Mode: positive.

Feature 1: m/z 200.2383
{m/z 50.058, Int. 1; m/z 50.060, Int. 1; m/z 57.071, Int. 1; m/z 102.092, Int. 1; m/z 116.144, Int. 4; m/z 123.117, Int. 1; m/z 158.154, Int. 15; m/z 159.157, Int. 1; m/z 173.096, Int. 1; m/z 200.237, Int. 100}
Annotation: The ion is C13H30N+. Retention 8.2 min.

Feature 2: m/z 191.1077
{m/z 55.055, Int. 17 [C4H7+ (C8H8O2 lost)]; m/z 83.086, Int. 80 [C6H11+ (C6H4O2 lost)]; m/z 84.089, Int. 14; m/z 105.070, Int. 15 [C8H9+ (C4H6O2 lost)]; m/z 111.081, Int. 53 [C7H11O+ (C5H4O lost)]; m/z 119.049, Int. 15 [C8H7O+ (C4H8O lost)]; m/z 119.086, Int. 13 [C9H11+ (C3H4O2 lost)]; m/z 131.086, Int. 27 [C10H11+ (C2H4O2 lost)]; m/z 133.101, Int. 18 [C10H13+ (C2H2O2 lost)]; m/z 139.075, Int. 25 [C8H11O2+ (C4H4 lost)]; m/z 145.101, Int. 28 [C11H13+ (CH2O2 lost)]; m/z 147.117, Int. 20 [C11H15+ (CO2 lost)]; m/z 149.023, Int. 32; m/z 149.096, Int. 13 [C10H13O+ (C2H2O lost)]; m/z 157.086, Int. 19; m/z 161.096, Int. 14 [C11H13O+ (CH2O lost)]; m/z 163.112, Int. 22 [C11H15O+ (CO lost)]; m/z 173.133, Int. 15; m/z 189.091, Int. 31; m/z 189.112, Int. 35; m/z 189.128, Int. 47; m/z 191.107, Int. 100 [precursor]}
Annotation: Ion C12H15O2+, likely [M+H]+ of C12H14O2; structure open. (p = 0.75). Retention 8.1 min.

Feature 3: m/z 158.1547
{m/z 57.071, Int. 5 [C4H9+ (C5H11NO lost)]; m/z 69.071, Int. 1 [C5H9+ (C4H11NO lost)]; m/z 71.086, Int. 1; m/z 74.061, Int. 1 [C3H8NO+ (C6H12 lost)]; m/z 83.086, Int. 1 [C6H11+ (C3H9NO lost)]; m/z 85.102, Int. 4 [C6H13+ (C3H7NO lost)]; m/z 88.076, Int. 5 [C4H10NO+ (C5H10 lost)]; m/z 91.055, Int. 1; m/z 95.086, Int. 1 [C7H11+ (C2H9NO lost)]; m/z 97.065, Int. 1; m/z 102.092, Int. 16 [C5H12NO+ (C4H8 lost)]; m/z 103.095, Int. 1; m/z 113.096, Int. 1 [C7H13O+ (C2H7N lost)]; m/z 116.107, Int. 1 [C6H14NO+ (C3H6 lost)]; m/z 117.070, Int. 1; m/z 129.070, Int. 2; m/z 131.086, Int. 4; m/z 141.070, Int. 1; m/z 142.078, Int. 4; m/z 144.094, Int. 1; m/z 156.095, Int. 1; m/z 158.154, Int. 100 [precursor]}
Annotation: Ion C9H20NO+, likely [M+H]+ of C9H19NO; structure open. (p = 0.75). Retention 8.2 min.
Possible structures for C9H19NO [M+H]+ (probability): Nonanamide, CCCCCCCCC(N)=O, p=0.10; none of these, p=0.90

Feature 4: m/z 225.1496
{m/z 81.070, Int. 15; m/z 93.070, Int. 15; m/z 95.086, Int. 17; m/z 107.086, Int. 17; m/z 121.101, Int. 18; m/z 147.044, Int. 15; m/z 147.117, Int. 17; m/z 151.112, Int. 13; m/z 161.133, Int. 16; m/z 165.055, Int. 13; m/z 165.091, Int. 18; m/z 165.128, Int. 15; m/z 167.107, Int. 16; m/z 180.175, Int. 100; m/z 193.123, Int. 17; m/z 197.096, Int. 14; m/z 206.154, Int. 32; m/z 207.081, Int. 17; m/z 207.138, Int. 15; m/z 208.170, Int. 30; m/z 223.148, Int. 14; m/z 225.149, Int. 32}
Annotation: The ion is C13H21O3+. Retention 8.1 min.

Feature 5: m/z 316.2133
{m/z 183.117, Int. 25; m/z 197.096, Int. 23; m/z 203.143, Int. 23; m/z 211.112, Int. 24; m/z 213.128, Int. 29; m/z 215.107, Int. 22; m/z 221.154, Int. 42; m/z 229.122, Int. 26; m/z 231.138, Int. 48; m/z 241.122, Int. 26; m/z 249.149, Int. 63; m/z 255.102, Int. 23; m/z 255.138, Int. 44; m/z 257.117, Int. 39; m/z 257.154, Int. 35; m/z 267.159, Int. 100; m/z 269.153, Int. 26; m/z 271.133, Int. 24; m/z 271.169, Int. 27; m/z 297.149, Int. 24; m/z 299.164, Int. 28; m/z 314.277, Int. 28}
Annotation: Ion C16H30NO5+, likely [M+NH4]+ of C16H26O5; structure open. Retention 8.1 min.

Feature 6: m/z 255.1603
{m/z 81.071, Int. 34 [C6H9+ (C8H14O4 lost)]; m/z 95.086, Int. 33 [C7H11+ (C7H12O4 lost)]; m/z 107.086, Int. 34 [C8H11+ (C6H12O4 lost)]; m/z 111.044, Int. 68 [C6H7O2+ (C8H16O2 lost)]; m/z 121.101, Int. 23 [C9H13+ (C5H10O4 lost)]; m/z 135.081, Int. 24 [C9H11O+ (C5H12O3 lost)]; m/z 145.101, Int. 27 [C11H13+ (C3H10O4 lost)]; m/z 149.133, Int. 32 [C11H17+ (C3H6O4 lost)]; m/z 159.117, Int. 29 [C12H15+ (C2H8O4 lost)]; m/z 167.143, Int. 100 [C11H19O+ (C3H4O3 lost)]; m/z 177.128, Int. 30 [C12H17O+ (C2H6O3 lost)]; m/z 195.117, Int. 27; m/z 195.138, Int. 51 [C12H19O2+ (C2H4O2 lost)]; m/z 197.096, Int. 24; m/z 197.154, Int. 36 [C12H21O2+ (C2H2O2 lost)]; m/z 198.081, Int. 38; m/z 205.123, Int. 29 [C13H17O2+ (CH6O2 lost)]; m/z 223.133, Int. 59 [C13H19O3+ (CH4O lost)]; m/z 225.149, Int. 56 [C13H21O3+ (CH2O lost)]; m/z 235.169, Int. 26; m/z 241.143, Int. 85 [C13H21O4+ (CH2 lost)]; m/z 253.180, Int. 51}
Annotation: Ion formula probably C14H23O4+. (p = 0.87). Retention 8.2 min.

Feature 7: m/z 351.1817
{m/z 112.112, Int. 24; m/z 119.086, Int. 24 [C9H11+]; m/z 157.101, Int. 24 [C12H13+ (C7H14O6 lost)]; m/z 173.096, Int. 25 [C12H13O+ (C7H14O5 lost)]; m/z 187.112, Int. 22 [C13H15O+ (C6H12O5 lost)]; m/z 199.112, Int. 24 [C14H15O+ (C5H12O5 lost)]; m/z 203.107, Int. 24 [C13H15O2+ (C6H12O4 lost)]; m/z 217.123, Int. 25 [C14H17O2+ (C5H10O4 lost)]; m/z 229.122, Int. 23 [C15H17O2+ (C4H10O4 lost)]; m/z 231.102, Int. 26 [C14H15O3+ (C5H12O3 lost)]; m/z 231.138, Int. 24 [C15H19O2+ (C4H8O4 lost)]; m/z 245.118, Int. 22 [C15H17O3+ (C4H10O3 lost)]; m/z 259.133, Int. 28 [C16H19O3+ (C3H8O3 lost)]; m/z 273.113, Int. 24 [C16H17O4+ (C3H10O2 lost)]; m/z 273.149, Int. 32 [C17H21O3+ (C2H6O3 lost)]; m/z 275.128, Int. 23 [C16H19O4+ (C3H8O2 lost)]; m/z 291.159, Int. 26 [C17H23O4+ (C2H4O2 lost)]; m/z 301.144, Int. 24 [C18H21O4+ (CH6O2 lost)]; m/z 315.159, Int. 23 [C19H23O4+ (2 H2O lost)]; m/z 319.152, Int. 24; m/z 333.169, Int. 40 [C19H25O5+ (H2O lost)]; m/z 351.179, Int. 100 [precursor]}
Annotation: Ion C19H27O6+, likely [M+H]+ of C19H26O6; structure open. (p = 0.83). Retention 8.2 min.

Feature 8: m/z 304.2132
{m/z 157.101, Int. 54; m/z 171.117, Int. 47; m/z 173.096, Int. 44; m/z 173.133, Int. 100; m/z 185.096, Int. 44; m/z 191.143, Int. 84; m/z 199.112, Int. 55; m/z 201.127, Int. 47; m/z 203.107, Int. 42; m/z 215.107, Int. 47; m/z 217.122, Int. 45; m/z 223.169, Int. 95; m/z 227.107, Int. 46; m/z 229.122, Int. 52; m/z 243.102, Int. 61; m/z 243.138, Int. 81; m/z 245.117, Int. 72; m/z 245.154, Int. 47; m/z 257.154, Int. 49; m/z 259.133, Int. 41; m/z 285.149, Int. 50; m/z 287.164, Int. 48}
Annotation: Ion formula probably C15H30NO5+. Retention 8.1 min.

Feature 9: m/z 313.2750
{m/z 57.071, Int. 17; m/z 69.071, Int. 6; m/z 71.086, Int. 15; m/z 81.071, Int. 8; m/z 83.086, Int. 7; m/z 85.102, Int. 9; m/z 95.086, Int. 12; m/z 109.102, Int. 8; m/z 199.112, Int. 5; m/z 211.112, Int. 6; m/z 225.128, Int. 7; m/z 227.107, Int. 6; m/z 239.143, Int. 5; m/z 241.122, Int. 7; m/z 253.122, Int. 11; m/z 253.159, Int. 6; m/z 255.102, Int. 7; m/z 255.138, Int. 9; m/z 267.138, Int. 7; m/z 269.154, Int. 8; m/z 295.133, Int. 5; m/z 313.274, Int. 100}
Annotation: A weak lead: MG 16:0, C19H38O4, [M+H-H2O]+. Retention 8.1 min.

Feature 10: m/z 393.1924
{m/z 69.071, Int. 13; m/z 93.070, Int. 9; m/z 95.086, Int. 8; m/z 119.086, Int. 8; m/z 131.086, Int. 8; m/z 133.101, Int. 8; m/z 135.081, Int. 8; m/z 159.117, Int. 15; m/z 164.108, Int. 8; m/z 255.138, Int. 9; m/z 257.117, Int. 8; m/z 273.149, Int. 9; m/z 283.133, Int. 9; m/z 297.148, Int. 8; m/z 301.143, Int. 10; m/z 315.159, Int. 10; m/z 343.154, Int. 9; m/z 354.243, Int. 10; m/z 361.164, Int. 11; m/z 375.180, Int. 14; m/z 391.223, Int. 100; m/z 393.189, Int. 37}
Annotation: Ion C21H29O7+, likely [M+H]+ of C21H28O7; structure open. Retention 8.1 min.

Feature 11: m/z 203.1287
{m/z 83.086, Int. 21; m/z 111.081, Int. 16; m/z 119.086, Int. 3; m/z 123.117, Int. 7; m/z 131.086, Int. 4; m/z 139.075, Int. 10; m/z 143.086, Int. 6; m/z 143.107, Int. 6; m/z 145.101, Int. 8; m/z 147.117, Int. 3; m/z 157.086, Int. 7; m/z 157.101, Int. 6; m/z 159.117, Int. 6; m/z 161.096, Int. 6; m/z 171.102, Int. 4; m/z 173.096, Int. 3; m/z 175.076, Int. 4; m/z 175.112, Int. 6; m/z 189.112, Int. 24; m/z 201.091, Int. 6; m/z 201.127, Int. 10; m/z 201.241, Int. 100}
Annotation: Ion C10H19O4+, likely [M+H]+ of C10H18O4; structure open. Retention 8.2 min.

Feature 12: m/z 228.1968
{m/z 81.071, Int. 18 [C6H9+ (C7H17NO2 lost)]; m/z 83.086, Int. 15 [C6H11+ (C7H15NO2 lost)]; m/z 95.086, Int. 30 [C7H11+ (C6H15NO2 lost)]; m/z 97.102, Int. 11 [C7H13+ (C6H13NO2 lost)]; m/z 107.086, Int. 12 [C8H11+ (C5H15NO2 lost)]; m/z 109.102, Int. 26 [C8H13+ (C5H13NO2 lost)]; m/z 121.101, Int. 24 [C9H13+ (C4H13NO2 lost)]; m/z 125.096, Int. 21 [C8H13O+ (C5H13NO lost)]; m/z 133.101, Int. 12 [C10H13+ (C3H13NO2 lost)]; m/z 147.117, Int. 23 [C11H15+ (C2H11NO2 lost)]; m/z 149.096, Int. 32; m/z 151.112, Int. 13 [C10H15O+ (C3H11NO lost)]; m/z 153.091, Int. 100; m/z 157.101, Int. 13; m/z 169.101, Int. 16; m/z 171.117, Int. 11; m/z 175.148, Int. 27 [C13H19+ (2 H2O + NH3 lost)]; m/z 183.117, Int. 14; m/z 193.123, Int. 24; m/z 193.159, Int. 13 [C13H21O+ (H2O + NH3 lost)]; m/z 199.112, Int. 17; m/z 201.128, Int. 14}
Annotation: Ion C13H26NO2+, likely [M+NH4]+ of C13H22O2; structure open. (p = 0.98). Retention 8.3 min.

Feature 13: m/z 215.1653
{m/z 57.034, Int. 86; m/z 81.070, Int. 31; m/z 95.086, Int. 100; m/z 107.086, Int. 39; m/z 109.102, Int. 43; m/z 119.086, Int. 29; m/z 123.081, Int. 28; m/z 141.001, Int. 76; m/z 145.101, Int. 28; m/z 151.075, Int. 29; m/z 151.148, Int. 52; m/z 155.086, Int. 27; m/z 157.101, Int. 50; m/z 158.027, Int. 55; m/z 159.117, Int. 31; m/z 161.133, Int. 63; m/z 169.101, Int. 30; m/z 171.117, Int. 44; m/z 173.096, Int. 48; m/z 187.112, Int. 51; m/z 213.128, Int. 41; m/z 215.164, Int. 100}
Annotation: The ion is C12H23O3+. Retention 8.3 min.

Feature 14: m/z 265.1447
{m/z 121.065, Int. 29 [C8H9O+ (C7H12O3 lost)]; m/z 123.081, Int. 15 [C8H11O+ (C7H10O3 lost)]; m/z 133.101, Int. 15 [C10H13+ (C5H8O4 lost)]; m/z 135.044, Int. 15 [C8H7O2+ (C7H14O2 lost)]; m/z 145.101, Int. 18 [C11H13+ (C4H8O4 lost)]; m/z 157.122, Int. 35 [C9H17O2+ (C6H4O2 lost)]; m/z 159.117, Int. 19 [C12H15+ (C3H6O4 lost)]; m/z 161.096, Int. 15 [C11H13O+ (C4H8O3 lost)]; m/z 163.112, Int. 19 [C11H15O+ (C4H6O3 lost)]; m/z 177.128, Int. 14 [C12H17O+ (C3H4O3 lost)]; m/z 187.112, Int. 52 [C13H15O+ (C2H6O3 lost)]; m/z 189.091, Int. 17 [C12H13O2+ (C3H8O2 lost)]; m/z 191.107, Int. 23 [C12H15O2+ (C3H6O2 lost)]; m/z 205.086, Int. 18 [C12H13O3+ (C3H8O lost)]; m/z 205.122, Int. 44 [C13H17O2+ (C2H4O2 lost)]; m/z 232.097, Int. 74; m/z 233.117, Int. 47 [C14H17O3+ (CH4O lost)]; m/z 237.148, Int. 22 [C14H21O3+ (CO lost)]; m/z 247.133, Int. 19 [C15H19O3+ (H2O lost)]; m/z 249.149, Int. 24; m/z 263.164, Int. 23; m/z 265.143, Int. 100 [precursor]}
Annotation: Ion C15H21O4+, likely [M+H]+ of C15H20O4; structure open. (p = 0.83). Retention 8.1 min.

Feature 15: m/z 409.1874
{m/z 95.050, Int. 38 [C6H7O+]; m/z 107.086, Int. 29 [C8H11+]; m/z 109.065, Int. 30 [C7H9O+]; m/z 199.112, Int. 30 [C14H15O+]; m/z 203.107, Int. 31 [C13H15O2+]; m/z 229.122, Int. 31 [C15H17O2+ (C6H12O6 lost)]; m/z 243.138, Int. 31 [C16H19O2+ (C5H10O6 lost)]; m/z 253.122, Int. 31; m/z 257.117, Int. 29 [C16H17O3+ (C5H12O5 lost)]; m/z 271.133, Int. 39 [C17H19O3+ (C4H10O5 lost)]; m/z 273.112, Int. 31 [C16H17O4+ (C5H12O4 lost)]; m/z 299.127, Int. 33 [C18H19O4+ (C3H10O4 lost)]; m/z 315.159, Int. 32 [C19H23O4+ (C2H6O4 lost)]; m/z 317.137, Int. 34; m/z 331.153, Int. 37 [C19H23O5+ (C2H6O3 lost)]; m/z 359.148, Int. 34 [C20H23O6+ (CH6O2 lost)]; m/z 373.163, Int. 32; m/z 375.180, Int. 30; m/z 377.157, Int. 30; m/z 391.175, Int. 40 [C21H27O7+ (H2O lost)]; m/z 407.204, Int. 37; m/z 409.185, Int. 100 [precursor]}
Annotation: Ion C21H29O8+, likely [M+H]+ of C21H28O8; structure open. (p = 0.86). Retention 8.1 min.

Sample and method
Listed for the study as a whole: Synechococcus, environmental samples
Instrument: Q Exactive HF-X
Preparation in this study: Solid-phase extracted (PPL) marine DOM samples; LC-MS/MS on Q Exactive HF-X, positive ionisation, MS2 acquisition.
Method: positive mode, MS2, Q Exactive HF-X
Data set: DOM Interlab-LCMS 2021 - lab 18
Tags: DOM, Interlab LCMS
Accession: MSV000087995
